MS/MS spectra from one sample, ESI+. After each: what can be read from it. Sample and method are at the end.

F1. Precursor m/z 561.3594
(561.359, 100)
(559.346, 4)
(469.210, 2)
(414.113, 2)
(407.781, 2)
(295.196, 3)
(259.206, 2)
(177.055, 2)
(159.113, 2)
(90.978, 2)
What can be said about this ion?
Tentative composition C27H54NaO10+. Another ion of the same compound would help confirm this. Eluted at 331 s.

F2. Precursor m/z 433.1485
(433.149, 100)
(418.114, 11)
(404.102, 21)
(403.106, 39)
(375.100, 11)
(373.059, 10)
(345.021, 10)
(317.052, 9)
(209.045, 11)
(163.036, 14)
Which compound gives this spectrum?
Tentative composition C22H25O9+. Eluted at 331 s.

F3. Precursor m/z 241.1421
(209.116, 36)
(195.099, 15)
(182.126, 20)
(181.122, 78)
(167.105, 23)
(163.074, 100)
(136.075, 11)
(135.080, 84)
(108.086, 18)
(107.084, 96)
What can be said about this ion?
Tentative composition C13H21O4+. A better scan would help confirm this. Eluted at 341 s.
Assigned peaks: 209.116: C12H17O3+ loss of CH4O | 181.122: C11H17O2+ loss of C2H4O2 | 167.105: C10H15O2+ loss of C3H6O2 | 163.074: C10H11O2+ loss of C3H10O2 | 135.080: C9H11O+ | 107.084: C8H11+

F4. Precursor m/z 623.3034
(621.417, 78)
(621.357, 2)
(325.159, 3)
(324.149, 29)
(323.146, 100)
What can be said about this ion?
Tentative composition C30H48NaO12+. Eluted at 349 s.

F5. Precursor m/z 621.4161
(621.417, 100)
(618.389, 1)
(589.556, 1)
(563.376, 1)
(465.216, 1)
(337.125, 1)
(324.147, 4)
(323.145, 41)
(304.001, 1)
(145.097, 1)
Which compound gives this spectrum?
[M+Na]+ of C30H62O11; best candidate, uncertain: PPG (10), CC(O)COC(C)COC(C)COC(C)COC(C)COC(C)COC(C)COC(C)COC(C)COC(C)CO. Another ion of the same compound would help confirm this. Eluted at 350 s.

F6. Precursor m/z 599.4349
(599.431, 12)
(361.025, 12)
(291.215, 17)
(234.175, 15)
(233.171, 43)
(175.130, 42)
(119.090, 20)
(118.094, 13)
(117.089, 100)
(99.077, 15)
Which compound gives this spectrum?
The ion is C30H63O11+. Much of the strong signal is not assigned to this ion. Eluted at 351 s.

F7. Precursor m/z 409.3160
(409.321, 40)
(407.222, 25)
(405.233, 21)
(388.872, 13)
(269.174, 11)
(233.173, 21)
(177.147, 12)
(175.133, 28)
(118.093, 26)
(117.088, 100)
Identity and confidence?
Tentative composition C21H45O7+. A better scan would help confirm this. Much of the strong signal is not assigned to this ion. Eluted at 357 s.

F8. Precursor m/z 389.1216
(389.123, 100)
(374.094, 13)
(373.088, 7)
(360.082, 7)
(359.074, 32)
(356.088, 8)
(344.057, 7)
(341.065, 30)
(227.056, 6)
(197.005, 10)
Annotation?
[M+H]+ of C20H20O8; a weak lead is 5-Demethylnobiletin, COc1ccc(-c2cc(=O)c3c(O)c(OC)c(OC)c(OC)c3o2)cc1OC or something close to it. Likely class: Flavonoids. Eluted at 360 s.
Structure candidates for C20H20O8 [M+H]+, most likely first: 5-Demethylnobiletin, COc1ccc(-c2cc(=O)c3c(O)c(OC)c(OC)c(OC)c3o2)cc1OC, p=0.14 | UNII-8YB4C23QVN, COc1ccc(-c2cc(=O)c3c(OC)c(OC)c(O)c(OC)c3o2)cc1OC, p=0.07 | something else, p=0.79
Assigned peaks: 389.123: precursor | 373.088: C19H17O8+ loss of CH4 | 359.074: C18H15O8+ loss of C2H6 | 341.065: C18H13O7+ loss of C2H8O | 227.056: C10H11O6+

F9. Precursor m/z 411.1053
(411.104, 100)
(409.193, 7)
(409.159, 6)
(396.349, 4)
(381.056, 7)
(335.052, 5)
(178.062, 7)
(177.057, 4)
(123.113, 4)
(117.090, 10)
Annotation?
Ion C20H20NaO8+, likely [M+Na]+ of C20H20O8; structure open. Eluted at 363 s.
Structure candidates for C20H20O8 [M+Na]+, most likely first: 5-Demethylnobiletin, COc1ccc(-c2cc(=O)c3c(O)c(OC)c(OC)c(OC)c3o2)cc1OC, p=0.09 | Artemetin, COc1ccc(-c2oc3cc(OC)c(OC)c(O)c3c(=O)c2OC)cc1OC, p=0.04 | something else, p=0.87
Assigned peaks: 411.104: precursor | 381.056: C18H14NaO8+ loss of C2H6 | 117.090: C6H13O2+

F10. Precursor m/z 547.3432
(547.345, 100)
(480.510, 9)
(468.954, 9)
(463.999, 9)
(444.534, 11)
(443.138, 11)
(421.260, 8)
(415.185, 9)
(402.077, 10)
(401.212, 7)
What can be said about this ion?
Tentative composition C26H52NaO10+. Another ion of the same compound would help confirm this. Eluted at 363 s.

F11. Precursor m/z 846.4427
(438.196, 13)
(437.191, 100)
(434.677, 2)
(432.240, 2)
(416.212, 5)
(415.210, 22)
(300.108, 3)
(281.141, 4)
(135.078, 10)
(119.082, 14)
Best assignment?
[2M+NH4]+ of C24H30O6; probably Dimethyldibenzylidene sorbitol, Cc1ccc(C2OC3COC(c4ccc(C)c(C)c4)OC3C(C(O)CO)O2)cc1C or a near isomer. Another ion of the same compound would help confirm this. Eluted at 369 s.
Assigned peaks: 415.210: C24H31O6+

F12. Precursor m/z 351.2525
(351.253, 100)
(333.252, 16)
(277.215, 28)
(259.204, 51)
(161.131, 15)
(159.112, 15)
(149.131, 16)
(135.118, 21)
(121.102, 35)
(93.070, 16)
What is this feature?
Ion C21H35O4+, likely [M+H]+ of C21H34O4; structure open. Eluted at 370 s.

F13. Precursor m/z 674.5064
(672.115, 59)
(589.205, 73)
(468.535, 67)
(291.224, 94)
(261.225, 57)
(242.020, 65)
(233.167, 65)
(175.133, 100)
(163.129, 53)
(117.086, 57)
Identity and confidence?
Tentative composition C33H72NO12+. Another ion of the same compound would help confirm this. Much of the strong signal is not assigned to this ion. Eluted at 379 s.

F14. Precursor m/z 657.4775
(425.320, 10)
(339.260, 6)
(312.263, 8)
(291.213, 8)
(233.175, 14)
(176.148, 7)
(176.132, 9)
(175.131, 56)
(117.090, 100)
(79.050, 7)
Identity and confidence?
[M+H]+ of C33H68O12, probably PPG (11), CC(O)COC(C)COC(C)COC(C)COC(C)COC(C)COC(C)COC(C)COC(C)COC(C)COC(C)CO. Eluted at 381 s.
Structure candidates for C33H68O12 [M+H]+, most likely first: PPG (11), CC(O)COC(C)COC(C)COC(C)COC(C)COC(C)COC(C)COC(C)COC(C)COC(C)COC(C)CO, p=0.83 | something else, p=0.17
Assigned peaks: 233.175: C12H25O4+ | 117.090: C6H13O2+

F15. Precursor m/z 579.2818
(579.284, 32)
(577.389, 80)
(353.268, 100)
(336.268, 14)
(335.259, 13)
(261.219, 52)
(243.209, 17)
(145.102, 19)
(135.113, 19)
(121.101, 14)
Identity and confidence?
Tentative composition C27H47O11S+. A better scan would help confirm this. Eluted at 382 s.
Assigned peaks: 579.284: precursor | 353.268: C21H37O4+ | 261.219: C18H29O+ | 243.209: C18H27+ | 145.102: C11H13+ | 121.101: C9H13+

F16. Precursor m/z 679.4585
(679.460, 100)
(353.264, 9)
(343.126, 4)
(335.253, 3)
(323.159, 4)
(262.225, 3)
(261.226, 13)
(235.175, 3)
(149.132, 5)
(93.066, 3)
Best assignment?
Tentative composition C33H68NaO12+. Another ion of the same compound would help confirm this. Eluted at 383 s.

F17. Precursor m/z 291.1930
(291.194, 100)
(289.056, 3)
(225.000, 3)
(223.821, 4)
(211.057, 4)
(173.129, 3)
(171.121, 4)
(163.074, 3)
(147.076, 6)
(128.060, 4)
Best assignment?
Tentative composition C18H27O3+. A better scan would help confirm this. Eluted at 387 s.

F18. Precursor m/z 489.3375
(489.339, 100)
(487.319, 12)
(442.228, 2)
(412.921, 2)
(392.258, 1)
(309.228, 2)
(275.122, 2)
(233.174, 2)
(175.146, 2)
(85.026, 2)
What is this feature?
Tentative composition C24H50NaO8+. Another ion of the same compound would help confirm this. Eluted at 394 s.

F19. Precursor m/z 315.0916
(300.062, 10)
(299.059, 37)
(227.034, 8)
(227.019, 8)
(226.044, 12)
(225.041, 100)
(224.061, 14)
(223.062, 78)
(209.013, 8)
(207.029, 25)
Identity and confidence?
Reads as siloxane background ion. Eluted at 396 s.

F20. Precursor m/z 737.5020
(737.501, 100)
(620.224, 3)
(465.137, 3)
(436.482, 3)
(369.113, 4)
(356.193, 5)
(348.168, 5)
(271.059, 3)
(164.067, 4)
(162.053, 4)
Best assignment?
Tentative composition C36H74NaO13+. Another ion of the same compound would help confirm this. Eluted at 407 s.

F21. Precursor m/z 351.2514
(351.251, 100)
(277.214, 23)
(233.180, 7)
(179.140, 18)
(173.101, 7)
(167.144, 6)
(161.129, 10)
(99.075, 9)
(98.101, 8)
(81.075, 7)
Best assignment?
Tentative composition C21H35O4+. A better scan would help confirm this. Eluted at 408 s.

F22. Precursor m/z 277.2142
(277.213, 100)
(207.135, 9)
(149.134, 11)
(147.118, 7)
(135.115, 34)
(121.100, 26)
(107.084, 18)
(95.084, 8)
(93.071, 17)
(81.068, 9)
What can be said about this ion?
Tentative composition C18H29O2+. Eluted at 410 s.

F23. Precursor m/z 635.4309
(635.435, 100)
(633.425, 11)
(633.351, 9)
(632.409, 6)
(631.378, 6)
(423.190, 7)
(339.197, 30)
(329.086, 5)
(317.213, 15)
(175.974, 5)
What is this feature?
Tentative composition C40H59O6+. Eluted at 411 s.

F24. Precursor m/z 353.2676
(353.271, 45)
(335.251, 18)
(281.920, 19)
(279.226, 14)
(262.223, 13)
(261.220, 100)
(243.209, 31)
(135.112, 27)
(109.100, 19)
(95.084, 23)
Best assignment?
Ion C21H37O4+, likely [M+H]+ of C21H36O4; structure open. Eluted at 413 s.
Assigned peaks: 353.271: precursor | 261.220: C18H29O+ loss of C3H8O3 | 243.209: C18H27+ | 109.100: C8H13+ | 95.084: C7H11+

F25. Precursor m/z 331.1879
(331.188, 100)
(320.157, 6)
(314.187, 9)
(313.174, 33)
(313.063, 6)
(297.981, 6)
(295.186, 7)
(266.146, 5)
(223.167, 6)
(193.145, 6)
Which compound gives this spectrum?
Tentative composition C18H28NaO4+. Eluted at 417 s.

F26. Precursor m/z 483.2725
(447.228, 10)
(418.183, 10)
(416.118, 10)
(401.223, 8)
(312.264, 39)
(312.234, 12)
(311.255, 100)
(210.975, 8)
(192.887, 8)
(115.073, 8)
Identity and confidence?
Ion C22H44O9P+, likely [M+H]+ of C22H43O9P; structure open. Likely class: Glycerophospholipids. A better scan would help confirm this. Eluted at 424 s.
Assigned peaks: 311.255: C19H35O3+

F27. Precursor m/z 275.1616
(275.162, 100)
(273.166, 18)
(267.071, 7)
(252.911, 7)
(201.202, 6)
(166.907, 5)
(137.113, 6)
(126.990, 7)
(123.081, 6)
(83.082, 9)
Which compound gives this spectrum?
The ion is C15H24NaO3+. Another ion of the same compound would help confirm this. Eluted at 426 s.

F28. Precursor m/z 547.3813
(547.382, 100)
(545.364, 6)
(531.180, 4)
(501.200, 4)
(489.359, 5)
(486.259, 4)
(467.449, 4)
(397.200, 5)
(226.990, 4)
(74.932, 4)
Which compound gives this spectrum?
Tentative composition C27H56NaO9+. Another ion of the same compound would help confirm this. Eluted at 430 s.

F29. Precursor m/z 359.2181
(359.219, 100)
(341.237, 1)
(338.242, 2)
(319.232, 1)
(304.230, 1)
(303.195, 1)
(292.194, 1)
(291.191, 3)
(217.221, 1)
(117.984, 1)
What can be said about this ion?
Tentative composition C20H32NaO4+. A better scan would help confirm this. Eluted at 432 s.

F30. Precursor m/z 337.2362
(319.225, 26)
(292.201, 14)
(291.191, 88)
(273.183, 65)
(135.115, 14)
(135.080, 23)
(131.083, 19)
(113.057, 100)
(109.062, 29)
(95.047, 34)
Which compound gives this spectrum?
The ion is C20H33O4+. A better scan would help confirm this. Much of the strong signal is not assigned to this ion. Eluted at 432 s.

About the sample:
Source: Citrus sinensis
Instrument: maXis 4G
Preparation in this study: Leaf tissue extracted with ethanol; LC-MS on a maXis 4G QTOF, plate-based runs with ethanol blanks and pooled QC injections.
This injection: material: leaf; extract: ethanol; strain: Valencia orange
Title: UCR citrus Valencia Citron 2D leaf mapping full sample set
